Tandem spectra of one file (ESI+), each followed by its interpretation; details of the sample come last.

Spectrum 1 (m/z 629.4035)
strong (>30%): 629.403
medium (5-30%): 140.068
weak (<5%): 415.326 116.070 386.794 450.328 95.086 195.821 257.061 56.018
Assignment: Ion formula C35H58NaO8+; adduct and structure open. This ion alone may not settle the call. RT 4.5 min.

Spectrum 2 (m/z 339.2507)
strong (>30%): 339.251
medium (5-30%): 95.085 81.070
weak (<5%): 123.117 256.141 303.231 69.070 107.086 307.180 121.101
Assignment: Neutral losses: 2 H2O to 303.231. Low-mass fragments fit 123.117 C9H15+, 121.101 C9H13+, 107.086 C8H11+, 95.085 C7H11+, 81.070 C6H9+, 69.070 C5H9+. No formula scored well. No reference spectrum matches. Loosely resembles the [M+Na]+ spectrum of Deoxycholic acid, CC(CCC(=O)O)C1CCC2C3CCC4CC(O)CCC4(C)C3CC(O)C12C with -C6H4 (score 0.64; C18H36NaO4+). RT 4.5 min.

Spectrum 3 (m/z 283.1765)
strong (>30%): 89.060 [C4H9O2+ (loss of C8H18O5)] 133.086 [C6H13O3+ (loss of C6H14O4)]
medium (5-30%): 239.150 [C10H23O6+ (loss of C2H4O)] 73.029 [C3H5O2+] 95.086 [C7H11+ (loss of C5H16O7)] 81.070 [C6H9+] 109.101 [C8H13+ (loss of C4H14O7)] 87.044 [C4H7O2+ (loss of C8H20O5)] 265.218 177.112 [C8H17O4+ (loss of C4H10O3)]
Assignment: [M+H]+ of C12H26O7; probably Hexaethylene glycol, OCCOCCOCCOCCOCCOCCO or a near isomer. RT 4.6 min.
Chance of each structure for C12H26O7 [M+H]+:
  Hexaethylene glycol, OCCOCCOCCOCCOCCOCCO (43%)
  other (57%)

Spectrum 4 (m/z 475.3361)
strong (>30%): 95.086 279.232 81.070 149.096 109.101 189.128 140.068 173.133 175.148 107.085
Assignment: Low-mass fragments fit 173.133 C13H17+, 109.101 C8H13+, 107.085 C8H11+, 95.086 C7H11+, 81.070 C6H9+. No formula scored well. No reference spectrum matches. RT 4.6 min.

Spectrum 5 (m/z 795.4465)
strong (>30%): 141.018 [C6H5O4+] 439.358 [C30H47O2+] 421.348 [C30H45O+] 201.164 [C15H21+]
medium (5-30%): 245.190 [C17H25O+] 95.086 [C7H11+] 85.029 [C4H5O2+] 440.362 109.101 [C8H13+] 219.174 [C15H23O+]
Assignment: Likely formula C42H66O14 ([M+H]+, ion C42H67O14+). Likely class: Prenol lipids. RT 4.6 min.
Chance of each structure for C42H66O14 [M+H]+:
  CC1(C)CC(=O)C2(C)CCC3(C)C(=CCC4C5(C)CCC(OC6OC(C(=O)O)C(O)C(O)C6OC6OC(CO)C(O)C(O)C6O)C(C)(CO)C5CCC43C)C2C1 (14%)
  other (86%)

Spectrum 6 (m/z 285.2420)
strong (>30%): 95.086 [C7H11+ (loss of C10H22O3)] 69.070 [C5H9+] 81.070 [C6H9+] 97.101 [C7H13+ (loss of C10H20O3)] 83.086 [C6H11+] 217.196 [C16H25+ (loss of CH8O3)] 135.117 [C10H15+ (loss of C7H18O3)] 121.101 [C9H13+ (loss of C8H20O3)] 109.101 [C8H13+ (loss of C9H20O3)] 133.101 [C10H13+ (loss of C7H20O3)]
Assignment: Ion formula C17H33O3+; adduct and structure open. Likely class: Fatty Acyls. RT 4.7 min.

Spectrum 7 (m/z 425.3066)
strong (>30%): 175.148 [C13H19+] 163.148 [C12H19+] 230.158 189.164 [C14H21+] 161.133 [C12H17+] 151.075 [C9H11O2+] 380.225 75.027 95.086 [C7H11+] 133.101 [C10H13+]
Assignment: Likely formula C28H40O3 ([M+H]+, ion C28H41O3+). RT 4.7 min.

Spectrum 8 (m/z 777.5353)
strong (>30%): 371.259 [C24H35O3+] 325.252 [C23H33O+]
medium (5-30%): 353.248 [C24H33O2+] 372.263 147.117 [C11H15+] 389.269 [C24H37O4+] 184.073 [C9H12O4+•] 110.072 86.097 444.653
Assignment: Best ion formula, uncertain: C48H73O8+. RT 4.8 min.

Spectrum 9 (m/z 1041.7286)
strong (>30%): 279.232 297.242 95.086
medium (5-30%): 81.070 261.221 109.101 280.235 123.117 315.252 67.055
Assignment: Low-mass fragments fit 123.117 C9H15+, 109.101 C8H13+, 95.086 C7H11+, 81.070 C6H9+, 67.055 C5H7+. No formula scored well. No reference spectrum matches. RT 4.9 min.

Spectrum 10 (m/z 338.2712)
strong (>30%): 321.259 320.259 [C20H34NO2+ (loss of H2O)] 62.061 [C2H8NO+]
medium (5-30%): 95.086 [C7H11+] 81.070 [C6H9+] 121.101 [C9H13+] 71.086 [C5H11+] 135.117 [C10H15+] 107.086 [C8H11+] 109.101 [C8H13+]
Assignment: Ion formula C20H36NO3+; adduct and structure open. RT 4.9 min.

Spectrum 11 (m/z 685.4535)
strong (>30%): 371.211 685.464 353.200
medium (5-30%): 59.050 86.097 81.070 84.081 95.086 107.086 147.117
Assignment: Low-mass fragments fit 147.117 C11H15+, 107.086 C8H11+, 95.086 C7H11+, 86.097 C5H12N+, 84.081 C5H10N+, 81.070 C6H9+, 59.050 C3H7O+. No formula scored well. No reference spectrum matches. RT 4.9 min.

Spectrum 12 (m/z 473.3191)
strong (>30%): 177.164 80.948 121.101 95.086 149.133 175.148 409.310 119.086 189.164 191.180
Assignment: Low-mass fragments fit 149.133 C11H17+, 121.101 C9H13+, 119.086 C9H11+, 95.086 C7H11+. No formula scored well. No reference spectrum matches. RT 5.0 min.

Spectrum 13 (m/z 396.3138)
strong (>30%): 396.311 [C23H42NO4+ (precursor)] 96.045 [C5H6NO+]
medium (5-30%): 379.315 81.070 [C6H9+] 95.086 [C7H11+] 109.102 [C8H13+] 121.101 [C9H13+] 107.086 [C8H11+] 123.044 [C7H7O2+] 163.076 [C10H11O2+]
Assignment: Best ion formula, uncertain: C23H42NO4+. RT 5.0 min.

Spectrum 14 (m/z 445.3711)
strong (>30%): 149.096 [C10H13O+]
medium (5-30%): 135.081 [C9H11O+] 95.086 [C7H11+] 109.101 [C8H13+] 81.070 [C6H9+] 150.100 121.101 [C9H13+] 123.117 [C9H15+] 107.086 [C8H11+] 147.117 [C11H15+]
Assignment: Best ion formula, uncertain: C29H49O3+. RT 5.0 min.

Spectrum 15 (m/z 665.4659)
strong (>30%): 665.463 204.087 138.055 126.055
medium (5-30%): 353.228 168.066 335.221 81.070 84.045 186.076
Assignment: Low-mass fragments fit 84.045 C4H6NO+, 81.070 C6H9+. Possible markers: 84.045 (glutamate or glutamine fragment). Candidate ion formulas, none certain: C37H66N2O6P+ 0.12. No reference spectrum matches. RT 5.1 min.

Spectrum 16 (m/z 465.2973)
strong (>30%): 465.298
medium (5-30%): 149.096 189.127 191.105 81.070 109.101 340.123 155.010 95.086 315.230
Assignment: Low-mass fragments fit 109.101 C8H13+, 95.086 C7H11+, 81.070 C6H9+. No formula scored well. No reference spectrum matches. RT 5.2 min.

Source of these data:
Sample origin: Mus musculus
Instrument: QExactive
Study design: Male DBA/2J mice were treated chronically with paroxetine, an SSRI antidepressant, or vehicle for two weeks. Fecal pellets were collected after 1 and 2 weeks to test how the drug changes the fecal metabolome, especially bile acids.
Time: 1 week
Material: feces
Strain: DBA/2J
Dataset: Mouse Paroxetine administration
Tags: fecal metabolome, paroxetine, mouse
